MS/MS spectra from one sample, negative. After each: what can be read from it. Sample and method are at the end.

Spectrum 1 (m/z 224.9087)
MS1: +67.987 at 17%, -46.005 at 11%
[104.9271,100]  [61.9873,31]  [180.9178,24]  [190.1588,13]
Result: Likely inorganic or metal-containing ion. Estimated probability 0.80. RT = 3.2 min Energy setting: 57.

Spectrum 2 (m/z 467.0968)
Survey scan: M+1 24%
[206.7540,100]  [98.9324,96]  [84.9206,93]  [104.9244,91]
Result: Likely inorganic or metal-containing ion. Estimated probability 0.65. RT = 0.8 min Energy setting: 57.

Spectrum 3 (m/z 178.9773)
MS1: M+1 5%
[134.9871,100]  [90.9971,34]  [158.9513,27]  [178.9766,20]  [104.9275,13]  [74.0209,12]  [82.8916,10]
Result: Likely inorganic or metal-containing ion. This scan alone may not settle the call. Estimated probability 0.78. RT = 3.4 min Energy setting: 57.

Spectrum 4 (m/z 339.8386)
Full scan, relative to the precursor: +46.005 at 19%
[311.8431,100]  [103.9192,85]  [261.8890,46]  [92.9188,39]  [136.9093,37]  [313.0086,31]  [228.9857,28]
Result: Likely inorganic or metal-containing ion. Estimated probability 0.65. RT = 2.4 min Energy setting: 57.

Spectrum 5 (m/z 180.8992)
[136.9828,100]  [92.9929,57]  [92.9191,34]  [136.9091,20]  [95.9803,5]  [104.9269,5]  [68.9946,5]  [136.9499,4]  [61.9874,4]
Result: Likely inorganic or metal-containing ion. Estimated probability 0.80. The spectrum may be mixed. RT = 3.4 min Energy setting: 57.

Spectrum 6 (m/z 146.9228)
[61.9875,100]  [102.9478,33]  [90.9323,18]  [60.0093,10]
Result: Likely inorganic or metal-containing ion. Estimated probability 0.65. The spectrum may be mixed. RT = 3.0 min Energy setting: 57.

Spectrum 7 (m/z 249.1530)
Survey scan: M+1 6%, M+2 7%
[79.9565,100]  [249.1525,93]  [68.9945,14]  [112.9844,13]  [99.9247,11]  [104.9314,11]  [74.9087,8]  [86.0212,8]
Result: Ion formula probably C12H25O3S-. RT = 0.6 min Energy setting: 57.

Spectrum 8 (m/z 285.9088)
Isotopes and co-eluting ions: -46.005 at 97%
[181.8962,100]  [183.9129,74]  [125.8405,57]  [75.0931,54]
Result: Likely inorganic or metal-containing ion. Estimated probability 0.65. RT = 2.5 min Energy setting: 57.

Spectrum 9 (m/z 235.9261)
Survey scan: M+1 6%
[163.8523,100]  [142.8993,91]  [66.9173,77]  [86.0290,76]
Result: Likely inorganic or metal-containing ion. Estimated probability 0.65. RT = 2.3 min Energy setting: 57.

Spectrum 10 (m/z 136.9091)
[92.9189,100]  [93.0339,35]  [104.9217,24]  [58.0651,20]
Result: Likely inorganic or metal-containing ion. Estimated probability 0.80. RT = 3.2 min Energy setting: 57.

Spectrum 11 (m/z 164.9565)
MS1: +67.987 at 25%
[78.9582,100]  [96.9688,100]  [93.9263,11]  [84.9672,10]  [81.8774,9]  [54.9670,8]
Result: Likely inorganic or metal-containing ion. Estimated probability 0.65. RT = 2.9 min Energy setting: 57.

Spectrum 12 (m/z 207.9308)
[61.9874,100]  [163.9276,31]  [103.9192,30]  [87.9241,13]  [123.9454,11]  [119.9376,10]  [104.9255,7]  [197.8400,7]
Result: Likely inorganic or metal-containing ion. Estimated probability 0.80. The spectrum may be mixed. RT = 3.2 min Energy setting: 57.

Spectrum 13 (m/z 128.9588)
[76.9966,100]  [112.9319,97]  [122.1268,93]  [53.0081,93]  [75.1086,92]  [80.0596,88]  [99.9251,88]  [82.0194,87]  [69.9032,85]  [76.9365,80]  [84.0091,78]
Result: Ion formula probably C3HN2S2-. Much of the strong signal is not assigned to this ion. The spectrum may be mixed. RT = 2.5 min Energy setting: 57.

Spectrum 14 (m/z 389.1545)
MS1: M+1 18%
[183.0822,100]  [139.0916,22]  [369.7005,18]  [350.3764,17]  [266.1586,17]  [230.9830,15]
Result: Formula candidates: C20H25N2O4S- (score 0.33, explains 46%); C28H21O2- (score 0.21, explains 32%). RT = 0.8 min Energy setting: 57.

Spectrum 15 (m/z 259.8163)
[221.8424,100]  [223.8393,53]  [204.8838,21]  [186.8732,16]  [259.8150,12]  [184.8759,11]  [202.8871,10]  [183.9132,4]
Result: Likely inorganic or metal-containing ion. Estimated probability 0.80. RT = 2.2 min Energy setting: 57.

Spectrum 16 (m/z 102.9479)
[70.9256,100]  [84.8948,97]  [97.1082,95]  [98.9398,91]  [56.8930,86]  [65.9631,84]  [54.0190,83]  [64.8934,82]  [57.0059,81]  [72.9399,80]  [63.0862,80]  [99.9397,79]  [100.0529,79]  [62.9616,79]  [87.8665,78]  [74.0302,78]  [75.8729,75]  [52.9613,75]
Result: Likely inorganic or metal-containing ion. Estimated probability 0.65. RT = 1.7 min Energy setting: 57.

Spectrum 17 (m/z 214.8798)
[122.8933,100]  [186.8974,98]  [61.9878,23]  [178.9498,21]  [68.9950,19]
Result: Likely inorganic or metal-containing ion. Estimated probability 0.80. RT = 1.7 min Energy setting: 57.

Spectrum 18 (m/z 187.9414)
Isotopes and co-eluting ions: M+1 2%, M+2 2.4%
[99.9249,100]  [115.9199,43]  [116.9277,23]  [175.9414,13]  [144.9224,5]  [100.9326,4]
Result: Likely inorganic or metal-containing ion. Estimated probability 0.80. RT = 2.7 min Energy setting: 57.

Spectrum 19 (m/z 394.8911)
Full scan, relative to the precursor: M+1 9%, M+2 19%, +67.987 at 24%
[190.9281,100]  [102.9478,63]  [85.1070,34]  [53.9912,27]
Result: Likely inorganic or metal-containing ion. Estimated probability 0.65. RT = 2.5 min Energy setting: 57.

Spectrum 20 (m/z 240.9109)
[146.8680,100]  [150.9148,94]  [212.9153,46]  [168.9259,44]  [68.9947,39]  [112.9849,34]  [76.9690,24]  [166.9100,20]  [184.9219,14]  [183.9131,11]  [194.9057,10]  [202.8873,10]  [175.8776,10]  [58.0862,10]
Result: Likely inorganic or metal-containing ion. Estimated probability 0.80. The spectrum may be mixed. RT = 2.3 min Energy setting: 57.

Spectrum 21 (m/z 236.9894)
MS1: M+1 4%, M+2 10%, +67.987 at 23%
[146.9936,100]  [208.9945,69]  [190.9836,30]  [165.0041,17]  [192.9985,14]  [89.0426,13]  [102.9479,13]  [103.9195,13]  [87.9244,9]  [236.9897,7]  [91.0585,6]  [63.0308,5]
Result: Neutral losses: CO to 208.9945, CH2O2 to 190.9836. RT = 2.7 min Energy setting: 57.

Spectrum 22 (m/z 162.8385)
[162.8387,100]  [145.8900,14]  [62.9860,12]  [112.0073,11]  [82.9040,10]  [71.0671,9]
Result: Likely inorganic or metal-containing ion. Estimated probability 0.65. RT = 3.6 min Energy setting: 57.

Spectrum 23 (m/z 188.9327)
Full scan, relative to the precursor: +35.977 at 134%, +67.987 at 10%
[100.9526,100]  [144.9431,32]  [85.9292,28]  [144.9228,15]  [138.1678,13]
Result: Likely inorganic or metal-containing ion. Estimated probability 0.80. RT = 3.2 min Energy setting: 57.

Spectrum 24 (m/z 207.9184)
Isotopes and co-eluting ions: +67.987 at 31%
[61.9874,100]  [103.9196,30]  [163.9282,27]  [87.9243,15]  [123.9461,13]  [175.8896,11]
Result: Likely inorganic or metal-containing ion. Estimated probability 0.80. RT = 3.2 min Energy setting: 57.

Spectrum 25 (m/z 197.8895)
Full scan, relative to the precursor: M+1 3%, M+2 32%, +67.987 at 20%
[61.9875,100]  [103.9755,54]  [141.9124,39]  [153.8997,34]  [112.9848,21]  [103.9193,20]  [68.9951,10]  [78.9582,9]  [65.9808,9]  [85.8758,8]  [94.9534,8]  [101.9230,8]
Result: Likely inorganic or metal-containing ion. Estimated probability 0.80. RT = 3.3 min Energy setting: 57.

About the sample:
Mass spectrometer: Thermo Q Exactive HF hybrid Orbitrap
Sample: run type: blank
Project: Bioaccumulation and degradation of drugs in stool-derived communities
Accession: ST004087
